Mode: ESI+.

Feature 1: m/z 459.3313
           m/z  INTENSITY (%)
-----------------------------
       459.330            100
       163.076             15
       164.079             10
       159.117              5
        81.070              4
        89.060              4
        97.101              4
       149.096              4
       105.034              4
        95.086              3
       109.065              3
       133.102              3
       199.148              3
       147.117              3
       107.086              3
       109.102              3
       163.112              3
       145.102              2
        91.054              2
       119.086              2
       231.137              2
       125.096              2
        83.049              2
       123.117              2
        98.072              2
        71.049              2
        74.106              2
Low-mass fragments fit 163.112 C11H15O+, 159.117 C12H15+, 149.096 C10H13O+, 147.117 C11H15+, 145.102 C11H13+, 133.102 C10H13+, 123.117 C9H15+, 119.086 C9H11+, 109.102 C8H13+, 109.065 C7H9O+, 97.101 C7H13+, 95.086 C7H11+, 91.054 C7H7+, 89.060 C4H9O2+, 83.049 C5H7O+, 81.070 C6H9+, 71.049 C4H7O+. Elutes at 4.4 min.

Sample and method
Organism or sample type: Homo sapiens
Mass spectrometer: Q Exactive
Run details: extract: ethanol-water (1:1); treatment: bacteriophage therapy with antibiotics; method: C18 reverse phase, positive ESI, Q Exactive; time: day 7; clinical group: Staphylococcus aureus device infection; material: skin swab
Study: Bacteriophage
